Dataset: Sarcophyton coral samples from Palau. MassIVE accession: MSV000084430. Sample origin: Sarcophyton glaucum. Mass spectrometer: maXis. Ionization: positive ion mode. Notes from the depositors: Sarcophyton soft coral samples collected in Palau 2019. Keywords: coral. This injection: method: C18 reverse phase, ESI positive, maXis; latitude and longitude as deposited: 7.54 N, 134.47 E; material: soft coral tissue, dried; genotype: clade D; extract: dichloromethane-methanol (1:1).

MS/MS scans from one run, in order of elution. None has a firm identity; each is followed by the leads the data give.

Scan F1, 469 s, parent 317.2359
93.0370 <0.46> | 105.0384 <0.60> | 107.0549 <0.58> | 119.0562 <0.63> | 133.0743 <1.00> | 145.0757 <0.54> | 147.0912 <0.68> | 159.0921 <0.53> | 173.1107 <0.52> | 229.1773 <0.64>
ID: No confident formula. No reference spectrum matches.

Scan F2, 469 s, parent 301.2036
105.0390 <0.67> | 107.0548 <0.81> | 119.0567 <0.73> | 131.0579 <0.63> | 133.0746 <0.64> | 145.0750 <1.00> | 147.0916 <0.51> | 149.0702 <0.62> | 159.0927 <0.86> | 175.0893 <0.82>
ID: No confident formula. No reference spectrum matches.

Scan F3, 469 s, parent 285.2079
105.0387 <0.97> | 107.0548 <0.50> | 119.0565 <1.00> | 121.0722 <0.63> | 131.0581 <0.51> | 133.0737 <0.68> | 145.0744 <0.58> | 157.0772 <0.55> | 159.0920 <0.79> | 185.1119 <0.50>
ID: No confident formula. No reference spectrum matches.

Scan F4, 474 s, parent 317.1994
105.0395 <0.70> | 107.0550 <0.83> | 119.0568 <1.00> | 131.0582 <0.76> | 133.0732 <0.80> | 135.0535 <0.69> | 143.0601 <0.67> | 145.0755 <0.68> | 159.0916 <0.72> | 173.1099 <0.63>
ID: By mass alone: 143.0601 C9H7N2+. No confident formula. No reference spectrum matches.

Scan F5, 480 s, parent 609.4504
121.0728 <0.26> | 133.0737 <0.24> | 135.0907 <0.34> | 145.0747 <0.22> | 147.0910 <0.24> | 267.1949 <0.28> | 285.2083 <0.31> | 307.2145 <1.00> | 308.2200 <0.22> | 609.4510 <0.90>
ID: No confident formula. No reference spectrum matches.

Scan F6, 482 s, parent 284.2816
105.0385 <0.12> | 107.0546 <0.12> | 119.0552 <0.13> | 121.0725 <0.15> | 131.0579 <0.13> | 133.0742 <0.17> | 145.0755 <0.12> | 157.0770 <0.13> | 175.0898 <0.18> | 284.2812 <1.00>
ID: No confident formula. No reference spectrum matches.

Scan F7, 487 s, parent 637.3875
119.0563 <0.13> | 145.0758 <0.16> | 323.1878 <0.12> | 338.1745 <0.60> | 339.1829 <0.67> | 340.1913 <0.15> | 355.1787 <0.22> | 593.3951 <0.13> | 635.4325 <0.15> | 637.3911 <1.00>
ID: Neutral losses: CO2 to 593.3951. No confident formula. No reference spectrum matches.

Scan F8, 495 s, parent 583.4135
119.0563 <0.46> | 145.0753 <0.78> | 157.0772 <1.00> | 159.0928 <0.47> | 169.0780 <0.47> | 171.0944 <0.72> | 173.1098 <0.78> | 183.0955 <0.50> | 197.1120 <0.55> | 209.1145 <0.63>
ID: No confident formula. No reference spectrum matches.

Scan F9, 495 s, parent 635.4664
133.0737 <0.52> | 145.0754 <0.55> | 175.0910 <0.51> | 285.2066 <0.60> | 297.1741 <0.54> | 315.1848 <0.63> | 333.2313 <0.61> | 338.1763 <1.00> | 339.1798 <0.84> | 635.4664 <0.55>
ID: No confident formula. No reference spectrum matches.

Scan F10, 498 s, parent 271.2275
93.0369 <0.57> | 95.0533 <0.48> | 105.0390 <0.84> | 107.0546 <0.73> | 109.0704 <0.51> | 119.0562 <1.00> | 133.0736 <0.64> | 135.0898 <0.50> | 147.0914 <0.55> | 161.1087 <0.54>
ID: No confident formula. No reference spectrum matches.

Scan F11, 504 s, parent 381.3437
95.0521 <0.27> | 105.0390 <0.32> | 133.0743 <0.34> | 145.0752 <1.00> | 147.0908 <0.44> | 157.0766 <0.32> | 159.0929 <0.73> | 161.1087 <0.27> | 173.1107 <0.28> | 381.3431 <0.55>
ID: No confident formula. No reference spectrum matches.

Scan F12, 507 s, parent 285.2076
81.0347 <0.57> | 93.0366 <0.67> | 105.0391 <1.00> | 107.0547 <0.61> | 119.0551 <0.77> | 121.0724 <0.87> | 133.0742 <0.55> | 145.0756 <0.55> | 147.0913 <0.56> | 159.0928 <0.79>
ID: No confident formula. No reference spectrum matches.

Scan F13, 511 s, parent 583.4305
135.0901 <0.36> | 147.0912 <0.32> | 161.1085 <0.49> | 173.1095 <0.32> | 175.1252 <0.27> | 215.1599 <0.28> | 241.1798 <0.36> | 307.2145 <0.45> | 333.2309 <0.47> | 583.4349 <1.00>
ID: No confident formula. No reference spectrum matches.

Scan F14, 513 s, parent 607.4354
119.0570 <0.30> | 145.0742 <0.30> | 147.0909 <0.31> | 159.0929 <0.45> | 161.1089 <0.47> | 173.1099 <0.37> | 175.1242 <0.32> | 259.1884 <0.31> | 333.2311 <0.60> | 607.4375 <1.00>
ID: No confident formula. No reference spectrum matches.

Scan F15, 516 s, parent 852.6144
85.0667 <0.05> | 184.0515 <0.35> | 415.3090 <0.05> | 428.3057 <0.07> | 665.5920 <0.15> | 666.5884 <0.05> | 667.6030 <1.00> C45H79O3+ | 668.6066 <0.39> | 669.6053 <0.10> | 849.7131 <0.06>
ID: Tentative composition C48H87NO9P+.

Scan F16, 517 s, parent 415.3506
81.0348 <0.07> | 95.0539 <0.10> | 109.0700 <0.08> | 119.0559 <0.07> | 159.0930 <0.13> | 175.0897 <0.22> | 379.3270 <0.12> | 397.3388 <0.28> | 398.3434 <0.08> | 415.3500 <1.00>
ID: Neutral losses: H2O to 397.3388. No confident formula. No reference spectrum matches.

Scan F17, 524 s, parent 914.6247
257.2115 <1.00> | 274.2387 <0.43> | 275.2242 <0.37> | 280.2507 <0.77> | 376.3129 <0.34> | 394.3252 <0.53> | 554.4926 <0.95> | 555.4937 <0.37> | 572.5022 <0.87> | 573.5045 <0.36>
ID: No confident formula. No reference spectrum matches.

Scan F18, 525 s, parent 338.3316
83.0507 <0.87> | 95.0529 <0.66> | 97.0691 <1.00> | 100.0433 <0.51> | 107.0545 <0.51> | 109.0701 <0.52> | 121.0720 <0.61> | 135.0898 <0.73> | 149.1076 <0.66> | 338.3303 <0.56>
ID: No confident formula. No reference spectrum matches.

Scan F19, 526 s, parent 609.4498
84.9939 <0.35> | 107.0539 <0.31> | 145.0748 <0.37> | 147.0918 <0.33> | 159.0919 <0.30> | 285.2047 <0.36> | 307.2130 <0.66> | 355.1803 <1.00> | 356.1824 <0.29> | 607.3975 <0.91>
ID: No confident formula. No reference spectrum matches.

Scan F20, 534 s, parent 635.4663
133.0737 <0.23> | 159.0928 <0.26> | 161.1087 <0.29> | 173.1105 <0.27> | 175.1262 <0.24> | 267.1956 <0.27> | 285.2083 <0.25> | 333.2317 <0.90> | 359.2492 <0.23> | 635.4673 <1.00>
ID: No confident formula. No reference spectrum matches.

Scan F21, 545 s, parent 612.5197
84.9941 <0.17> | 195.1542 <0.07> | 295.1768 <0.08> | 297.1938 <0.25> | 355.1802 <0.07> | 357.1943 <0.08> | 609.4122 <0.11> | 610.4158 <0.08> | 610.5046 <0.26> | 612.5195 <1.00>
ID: No confident formula. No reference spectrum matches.

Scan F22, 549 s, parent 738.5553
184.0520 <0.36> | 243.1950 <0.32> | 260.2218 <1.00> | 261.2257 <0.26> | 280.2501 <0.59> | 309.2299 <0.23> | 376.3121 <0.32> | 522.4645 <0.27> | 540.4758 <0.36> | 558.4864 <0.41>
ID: No confident formula. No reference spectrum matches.

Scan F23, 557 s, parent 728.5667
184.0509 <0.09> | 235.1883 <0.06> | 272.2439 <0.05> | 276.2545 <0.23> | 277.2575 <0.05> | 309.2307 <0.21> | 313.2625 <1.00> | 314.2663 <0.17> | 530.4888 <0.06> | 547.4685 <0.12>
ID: Tentative composition C41H78NO9+.

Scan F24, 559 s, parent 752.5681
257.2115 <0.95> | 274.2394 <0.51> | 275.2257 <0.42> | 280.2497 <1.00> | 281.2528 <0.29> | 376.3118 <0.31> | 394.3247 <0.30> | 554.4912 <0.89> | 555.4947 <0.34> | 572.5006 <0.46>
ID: No confident formula. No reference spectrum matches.

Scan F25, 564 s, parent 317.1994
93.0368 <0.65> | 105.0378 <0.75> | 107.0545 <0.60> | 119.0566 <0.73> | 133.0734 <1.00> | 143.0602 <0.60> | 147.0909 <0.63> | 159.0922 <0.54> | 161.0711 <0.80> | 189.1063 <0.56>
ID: By mass alone: 143.0602 C9H7N2+. No confident formula. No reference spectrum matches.

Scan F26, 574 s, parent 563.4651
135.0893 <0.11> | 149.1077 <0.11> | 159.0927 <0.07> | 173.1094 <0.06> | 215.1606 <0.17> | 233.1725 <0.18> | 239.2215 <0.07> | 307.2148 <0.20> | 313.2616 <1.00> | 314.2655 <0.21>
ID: By mass alone: 149.1077 C9H13N2+. No confident formula. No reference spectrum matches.

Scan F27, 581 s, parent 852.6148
85.0663 <0.09> | 184.0515 <0.65> | 428.3092 <0.11> | 665.5851 <0.11> | 667.6031 <1.00> C45H79O3+ | 668.6069 <0.55> | 669.6110 <0.11> | 849.7257 <0.15> | 850.6782 <0.10> | 850.7134 <0.10>
ID: Tentative composition C48H87NO9P+.

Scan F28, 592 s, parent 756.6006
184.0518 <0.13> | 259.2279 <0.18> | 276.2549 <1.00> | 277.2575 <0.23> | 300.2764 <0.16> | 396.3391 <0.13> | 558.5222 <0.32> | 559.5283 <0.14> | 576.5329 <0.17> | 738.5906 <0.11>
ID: Tentative composition C43H82NO9+. This scan alone may not settle the call.

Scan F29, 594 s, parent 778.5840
184.0520 <0.16> C12H8O2+• | 185.0572 <0.02> | 313.2656 <0.01> | 337.1623 <0.02> C16H26NaO6+ | 607.4066 <0.01> | 639.5388 <0.02> | 775.5358 <0.04> | 776.5576 <0.02> | 776.6531 <0.08> | 778.5834 <1.00> C43H81NNaO9+ precursor
ID: Tentative composition C43H81NNaO9+. This ion alone may not settle the call.

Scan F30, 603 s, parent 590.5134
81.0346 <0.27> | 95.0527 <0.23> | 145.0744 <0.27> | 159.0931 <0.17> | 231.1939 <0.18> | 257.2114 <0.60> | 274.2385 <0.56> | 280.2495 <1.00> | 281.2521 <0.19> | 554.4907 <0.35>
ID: Neutral losses: 2 H2O to 554.4907. No confident formula. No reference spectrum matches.

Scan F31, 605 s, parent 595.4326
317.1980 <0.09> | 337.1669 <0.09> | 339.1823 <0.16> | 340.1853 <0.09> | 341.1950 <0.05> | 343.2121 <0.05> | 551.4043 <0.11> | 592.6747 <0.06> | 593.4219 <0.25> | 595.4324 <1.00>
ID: No confident formula. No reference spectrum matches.

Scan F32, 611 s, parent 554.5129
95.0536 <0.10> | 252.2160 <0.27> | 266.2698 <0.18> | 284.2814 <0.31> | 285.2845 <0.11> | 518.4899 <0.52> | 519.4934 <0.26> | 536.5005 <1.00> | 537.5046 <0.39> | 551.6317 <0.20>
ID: Neutral losses: H2O to 536.5005, 2 H2O to 518.4899. No confident formula. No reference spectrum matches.

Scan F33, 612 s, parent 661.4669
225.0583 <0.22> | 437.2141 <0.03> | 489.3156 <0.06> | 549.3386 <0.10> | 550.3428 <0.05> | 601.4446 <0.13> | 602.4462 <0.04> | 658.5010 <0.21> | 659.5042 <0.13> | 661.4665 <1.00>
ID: Tentative composition C37H66NaO8+.

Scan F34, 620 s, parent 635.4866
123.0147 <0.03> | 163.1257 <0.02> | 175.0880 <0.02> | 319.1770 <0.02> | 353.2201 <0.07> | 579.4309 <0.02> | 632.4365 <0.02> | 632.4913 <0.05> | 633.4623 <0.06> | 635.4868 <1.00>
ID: No confident formula. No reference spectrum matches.
